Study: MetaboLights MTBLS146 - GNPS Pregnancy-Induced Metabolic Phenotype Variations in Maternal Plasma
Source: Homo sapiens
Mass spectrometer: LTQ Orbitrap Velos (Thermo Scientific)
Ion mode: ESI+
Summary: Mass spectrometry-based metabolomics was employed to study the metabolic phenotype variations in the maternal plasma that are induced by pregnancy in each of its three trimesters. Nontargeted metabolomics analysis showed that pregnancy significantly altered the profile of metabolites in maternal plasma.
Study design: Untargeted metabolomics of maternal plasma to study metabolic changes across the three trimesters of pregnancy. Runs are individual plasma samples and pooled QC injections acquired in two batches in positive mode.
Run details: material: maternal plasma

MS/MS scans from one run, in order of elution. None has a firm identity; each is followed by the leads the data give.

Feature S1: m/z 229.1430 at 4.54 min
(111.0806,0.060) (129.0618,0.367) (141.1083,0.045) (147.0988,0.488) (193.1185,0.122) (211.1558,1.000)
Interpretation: Ion formula probably C12H21O4+. This scan alone may not settle the call. Some main peaks are unassigned, so the spectrum may be mixed.

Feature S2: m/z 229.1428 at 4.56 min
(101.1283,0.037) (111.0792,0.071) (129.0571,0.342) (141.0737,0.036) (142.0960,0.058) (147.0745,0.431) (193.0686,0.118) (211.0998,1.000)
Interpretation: Ion formula probably C12H21O4+. This scan alone may not settle the call. Some main peaks are unassigned, so the spectrum may be mixed.

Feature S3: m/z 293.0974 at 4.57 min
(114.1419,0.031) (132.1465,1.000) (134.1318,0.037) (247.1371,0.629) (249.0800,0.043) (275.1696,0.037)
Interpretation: Ion formula probably C10H17N2O8+. Another ion of the same compound would help confirm this. Some main peaks are unassigned, so the spectrum may be mixed.

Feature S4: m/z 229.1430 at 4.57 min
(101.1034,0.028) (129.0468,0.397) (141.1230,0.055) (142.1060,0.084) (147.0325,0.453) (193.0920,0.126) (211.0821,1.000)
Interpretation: Ion formula probably C12H21O4+. This scan alone may not settle the call. Some main peaks are unassigned, so the spectrum may be mixed.

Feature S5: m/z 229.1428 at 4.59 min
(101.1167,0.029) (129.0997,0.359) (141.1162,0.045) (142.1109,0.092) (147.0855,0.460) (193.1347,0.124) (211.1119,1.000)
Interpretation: Ion formula probably C12H21O4+. This scan alone may not settle the call. Some main peaks are unassigned, so the spectrum may be mixed.

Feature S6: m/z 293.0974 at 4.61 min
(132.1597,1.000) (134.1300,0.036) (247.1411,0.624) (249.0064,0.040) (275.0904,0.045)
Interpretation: Ion formula probably C10H17N2O8+. Another ion of the same compound would help confirm this. Some main peaks are unassigned, so the spectrum may be mixed.

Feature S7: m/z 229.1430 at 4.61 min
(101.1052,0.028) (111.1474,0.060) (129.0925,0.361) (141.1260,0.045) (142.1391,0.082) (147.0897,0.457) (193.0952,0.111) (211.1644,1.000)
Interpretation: Ion formula probably C12H21O4+. This scan alone may not settle the call. Some main peaks are unassigned, so the spectrum may be mixed.

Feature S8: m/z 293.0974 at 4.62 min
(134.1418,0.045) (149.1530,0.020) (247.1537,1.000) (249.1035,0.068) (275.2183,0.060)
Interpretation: Ion formula probably C10H17N2O8+. Another ion of the same compound would help confirm this. Some main peaks are unassigned, so the spectrum may be mixed.

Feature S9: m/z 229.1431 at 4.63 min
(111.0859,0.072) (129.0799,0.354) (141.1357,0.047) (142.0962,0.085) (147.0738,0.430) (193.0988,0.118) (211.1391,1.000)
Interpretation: Ion formula probably C12H21O4+. This scan alone may not settle the call. Some main peaks are unassigned, so the spectrum may be mixed.

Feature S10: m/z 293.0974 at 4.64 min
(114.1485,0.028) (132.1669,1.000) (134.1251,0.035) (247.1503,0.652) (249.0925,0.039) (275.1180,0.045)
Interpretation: Ion formula probably C10H17N2O8+. Another ion of the same compound would help confirm this. Some main peaks are unassigned, so the spectrum may be mixed.

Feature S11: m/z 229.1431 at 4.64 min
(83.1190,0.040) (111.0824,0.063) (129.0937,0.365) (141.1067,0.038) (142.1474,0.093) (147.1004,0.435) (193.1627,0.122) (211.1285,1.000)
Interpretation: Ion formula probably C12H21O4+. This scan alone may not settle the call. Some main peaks are unassigned, so the spectrum may be mixed.

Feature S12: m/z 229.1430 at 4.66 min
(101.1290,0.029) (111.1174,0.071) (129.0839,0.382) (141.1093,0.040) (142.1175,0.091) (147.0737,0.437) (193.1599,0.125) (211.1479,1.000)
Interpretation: Ion formula probably C12H21O4+. This scan alone may not settle the call. Some main peaks are unassigned, so the spectrum may be mixed.

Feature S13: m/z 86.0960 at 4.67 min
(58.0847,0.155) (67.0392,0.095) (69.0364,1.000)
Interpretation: Ion formula probably C5H12N+. This scan alone may not settle the call. Some main peaks are unassigned, so the spectrum may be mixed.

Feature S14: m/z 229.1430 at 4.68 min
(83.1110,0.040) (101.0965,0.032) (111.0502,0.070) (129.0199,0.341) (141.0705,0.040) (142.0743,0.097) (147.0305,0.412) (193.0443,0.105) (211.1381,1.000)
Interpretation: Ion formula probably C12H21O4+. This scan alone may not settle the call. Some main peaks are unassigned, so the spectrum may be mixed.

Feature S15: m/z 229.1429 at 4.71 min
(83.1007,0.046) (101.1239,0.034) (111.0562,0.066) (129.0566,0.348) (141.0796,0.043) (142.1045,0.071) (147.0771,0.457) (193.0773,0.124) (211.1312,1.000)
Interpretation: C12H21O4+; most likely C12H20O4 as [M+H]+. No structure assigned. Confidence 0.77.
Annotated peaks: 211.1312 C12H19O3+ (loss of H2O)

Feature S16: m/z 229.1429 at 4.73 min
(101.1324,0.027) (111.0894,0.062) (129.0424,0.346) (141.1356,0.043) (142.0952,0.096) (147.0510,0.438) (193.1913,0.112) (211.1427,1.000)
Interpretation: Ion formula probably C12H21O4+. This scan alone may not settle the call. Some main peaks are unassigned, so the spectrum may be mixed.

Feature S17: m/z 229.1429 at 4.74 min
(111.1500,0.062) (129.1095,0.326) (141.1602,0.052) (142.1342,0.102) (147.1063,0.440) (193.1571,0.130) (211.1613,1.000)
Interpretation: Ion formula C12H21O4+; adduct and structure open. This scan alone may not settle the call. Some main peaks are unassigned, so the spectrum may be mixed.

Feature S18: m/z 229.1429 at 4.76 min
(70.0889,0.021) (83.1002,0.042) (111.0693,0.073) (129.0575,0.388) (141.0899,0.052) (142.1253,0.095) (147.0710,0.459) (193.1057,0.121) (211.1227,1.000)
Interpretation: Ion formula probably C12H21O4+. This scan alone may not settle the call. Some main peaks are unassigned, so the spectrum may be mixed.

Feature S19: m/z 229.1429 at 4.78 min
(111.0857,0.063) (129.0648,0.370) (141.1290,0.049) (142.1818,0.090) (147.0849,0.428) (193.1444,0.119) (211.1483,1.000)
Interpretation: Ion formula probably C12H21O4+. This scan alone may not settle the call. Some main peaks are unassigned, so the spectrum may be mixed.

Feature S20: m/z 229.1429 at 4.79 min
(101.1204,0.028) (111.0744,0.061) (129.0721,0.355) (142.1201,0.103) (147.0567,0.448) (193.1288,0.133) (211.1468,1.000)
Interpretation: Ion formula C12H21O4+; adduct and structure open. This scan alone may not settle the call. Some main peaks are unassigned, so the spectrum may be mixed.

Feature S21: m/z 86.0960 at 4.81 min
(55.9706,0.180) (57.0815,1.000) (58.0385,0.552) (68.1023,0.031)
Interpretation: Ion formula probably C5H12N+. This scan alone may not settle the call. Some main peaks are unassigned, so the spectrum may be mixed.

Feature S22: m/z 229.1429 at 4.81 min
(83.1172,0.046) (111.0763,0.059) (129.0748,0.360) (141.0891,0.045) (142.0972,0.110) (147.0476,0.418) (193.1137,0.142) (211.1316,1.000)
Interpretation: Ion formula probably C12H21O4+. This scan alone may not settle the call. Some main peaks are unassigned, so the spectrum may be mixed.

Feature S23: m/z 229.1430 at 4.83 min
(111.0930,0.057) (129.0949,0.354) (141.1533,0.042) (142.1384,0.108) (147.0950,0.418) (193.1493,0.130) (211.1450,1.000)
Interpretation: Ion formula probably C12H21O4+. This scan alone may not settle the call. Some main peaks are unassigned, so the spectrum may be mixed.

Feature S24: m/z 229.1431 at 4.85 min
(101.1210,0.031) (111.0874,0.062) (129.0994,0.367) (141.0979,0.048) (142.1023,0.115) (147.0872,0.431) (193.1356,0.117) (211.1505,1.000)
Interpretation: Ion formula probably C12H21O4+. This scan alone may not settle the call. Some main peaks are unassigned, so the spectrum may be mixed.

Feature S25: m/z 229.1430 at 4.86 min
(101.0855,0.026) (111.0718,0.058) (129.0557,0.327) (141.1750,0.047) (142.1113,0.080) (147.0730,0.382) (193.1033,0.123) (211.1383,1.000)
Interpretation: Ion formula probably C12H21O4+. This scan alone may not settle the call. Some main peaks are unassigned, so the spectrum may be mixed.

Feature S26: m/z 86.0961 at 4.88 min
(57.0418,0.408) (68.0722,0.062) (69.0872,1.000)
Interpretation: Ion formula probably C5H12N+. This scan alone may not settle the call. Some main peaks are unassigned, so the spectrum may be mixed.

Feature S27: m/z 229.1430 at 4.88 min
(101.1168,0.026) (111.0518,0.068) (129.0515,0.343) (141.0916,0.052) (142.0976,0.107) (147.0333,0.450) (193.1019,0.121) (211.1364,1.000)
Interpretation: Ion formula C12H21O4+; adduct and structure open. This scan alone may not settle the call. Some main peaks are unassigned, so the spectrum may be mixed.

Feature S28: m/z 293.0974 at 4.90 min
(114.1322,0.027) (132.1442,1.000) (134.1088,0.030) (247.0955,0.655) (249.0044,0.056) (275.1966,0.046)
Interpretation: Ion formula probably C10H17N2O8+. Another ion of the same compound would help confirm this. Some main peaks are unassigned, so the spectrum may be mixed.

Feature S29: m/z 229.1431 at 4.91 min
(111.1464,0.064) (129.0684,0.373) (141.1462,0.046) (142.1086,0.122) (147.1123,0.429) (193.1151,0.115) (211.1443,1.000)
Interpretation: Ion formula probably C12H21O4+. This scan alone may not settle the call. Some main peaks are unassigned, so the spectrum may be mixed.
